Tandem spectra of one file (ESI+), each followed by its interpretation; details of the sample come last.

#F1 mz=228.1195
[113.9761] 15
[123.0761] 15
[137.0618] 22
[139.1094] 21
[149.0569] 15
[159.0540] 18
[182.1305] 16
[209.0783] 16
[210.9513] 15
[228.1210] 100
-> Composition C9H19NNaO4+; not identified further. Another ion of the same compound would help confirm this. Eluted at 0.9 min.

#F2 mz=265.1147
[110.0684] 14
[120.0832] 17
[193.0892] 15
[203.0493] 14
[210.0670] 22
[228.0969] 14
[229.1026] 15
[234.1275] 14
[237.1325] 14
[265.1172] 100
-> Tentative composition C13H17N2O4+. This scan alone may not settle the call. Eluted at 2.0 min.

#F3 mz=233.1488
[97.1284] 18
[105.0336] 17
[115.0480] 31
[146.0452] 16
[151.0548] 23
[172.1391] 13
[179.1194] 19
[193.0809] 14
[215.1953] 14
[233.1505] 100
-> Neutral losses: 3 H2O to 179.1194. Eluted at 2.1 min.

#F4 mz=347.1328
[153.0533] 10 (C8H9O3+)
[181.0328] 8 (C5H9O7+)
[185.0811] 100 (C9H13O4+)
[186.0813] 7
[197.0852] 7
[197.1057] 7
[211.0744] 11 (C14H11O2+)
[233.1139] 6
[251.1711] 7
[326.1115] 11
-> Ion C15H23O9+, likely [M+H]+ of C15H22O9; structure open. Eluted at 2.3 min.

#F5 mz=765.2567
[167.0698] 23
[181.0490] 17
[249.1147] 30 (C14H17O4+)
[267.1251] 23 (C14H19O5+)
[305.0768] 14 (C17H14NaO4+)
[402.1610] 15
[603.1685] 20 (C27H32NaO14+)
[603.2060] 29 (C28H36NaO13+)
[687.2375] 15
[765.2593] 100 (C34H46NaO18+ (precursor))
-> [M+Na]+ of C34H46O18; a weak lead is Eleutheroside E, COc1cc(C2OCC3C(c4cc(OC)c(OC5OC(CO)C(O)C(O)C5O)c(OC)c4)OCC23)cc(OC)c1OC1OC(CO)C(O)C(O)C1O or something close to it. Eluted at 2.7 min.
Possible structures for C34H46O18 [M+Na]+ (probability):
Eleutheroside E, COc1cc(C2OCC3C(c4cc(OC)c(OC5OC(CO)C(O)C(O)C5O)c(OC)c4)OCC23)cc(OC)c1OC1OC(CO)C(O)C(O)C1O 0.35
not listed 0.65

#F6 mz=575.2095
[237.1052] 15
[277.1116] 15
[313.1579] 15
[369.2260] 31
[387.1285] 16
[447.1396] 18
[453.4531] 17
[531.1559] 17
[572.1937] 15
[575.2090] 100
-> Tentative composition C27H36NaO12+. The call may need more than this one scan. Eluted at 2.8 min.
Possible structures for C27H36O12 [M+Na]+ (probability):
Lyoniside, COc1cc(C2c3c(cc(OC)c(O)c3OC)CC(CO)C2COC2OCC(O)C(O)C2O)cc(OC)c1O 0.11
not listed 0.89

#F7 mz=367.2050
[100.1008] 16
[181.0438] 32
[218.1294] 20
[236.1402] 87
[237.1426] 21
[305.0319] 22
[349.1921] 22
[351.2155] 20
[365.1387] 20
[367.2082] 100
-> Neutral losses: H2O to 349.1921. Eluted at 2.9 min.

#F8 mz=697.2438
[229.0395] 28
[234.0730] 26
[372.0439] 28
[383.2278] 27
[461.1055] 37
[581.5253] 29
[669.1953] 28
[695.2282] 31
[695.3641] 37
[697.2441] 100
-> Tentative composition C34H42NaO14+. Another ion of the same compound would help confirm this. Eluted at 3.5 min.

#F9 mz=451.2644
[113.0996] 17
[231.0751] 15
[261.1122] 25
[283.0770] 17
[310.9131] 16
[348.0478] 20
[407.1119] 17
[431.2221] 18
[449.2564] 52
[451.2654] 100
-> Not annotated. Eluted at 4.2 min.

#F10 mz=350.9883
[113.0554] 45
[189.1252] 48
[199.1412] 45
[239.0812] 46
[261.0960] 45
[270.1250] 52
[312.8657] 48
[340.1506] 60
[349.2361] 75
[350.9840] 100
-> Tentative composition C10H13KN2NaO4S2+. Another ion of the same compound would help confirm this. Much of the strong signal is not assigned to this ion. Eluted at 4.9 min.

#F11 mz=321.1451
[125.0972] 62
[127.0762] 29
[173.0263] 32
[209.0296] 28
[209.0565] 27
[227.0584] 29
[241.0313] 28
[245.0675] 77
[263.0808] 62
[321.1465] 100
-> Formula candidates: C16H21N2O5+ (69% of fragment height). Eluted at 5.2 min.

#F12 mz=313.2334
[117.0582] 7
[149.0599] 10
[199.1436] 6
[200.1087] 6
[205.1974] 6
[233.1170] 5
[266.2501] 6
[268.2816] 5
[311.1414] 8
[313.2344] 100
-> Tentative composition C18H33O4+. This scan alone may not settle the call. Eluted at 5.7 min.

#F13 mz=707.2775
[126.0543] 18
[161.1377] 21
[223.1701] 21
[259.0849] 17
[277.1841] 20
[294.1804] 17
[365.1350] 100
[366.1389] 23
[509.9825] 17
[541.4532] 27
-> Tentative composition C40H44NaO10+. Another ion of the same compound would help confirm this. Eluted at 6.0 min.

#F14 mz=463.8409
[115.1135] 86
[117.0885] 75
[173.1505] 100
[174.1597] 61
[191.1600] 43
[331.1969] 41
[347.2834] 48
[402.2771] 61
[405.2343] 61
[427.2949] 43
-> Small ions: 174.1597 C8H20N3O+, 115.1135 C7H15O+. Eluted at 7.8 min.

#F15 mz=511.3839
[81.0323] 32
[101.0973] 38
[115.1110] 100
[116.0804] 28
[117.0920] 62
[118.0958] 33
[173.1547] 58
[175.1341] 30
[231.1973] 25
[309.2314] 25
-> Small ions: 118.0958 C4H12N3O+. Eluted at 8.2 min.

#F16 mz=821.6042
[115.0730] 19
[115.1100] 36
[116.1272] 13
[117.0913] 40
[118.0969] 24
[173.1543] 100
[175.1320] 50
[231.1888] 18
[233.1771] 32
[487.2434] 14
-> Small ions: 118.0969 C4H12N3O+. Eluted at 8.6 min.

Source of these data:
Species: Homo sapiens
Instrument: maXis
This injection: method: reverse phase C18, positive ESI, Maxis Impact II; clinical group: healthy; time: Week 5; material: skin swab, chest
Title: Lululemon clothes study
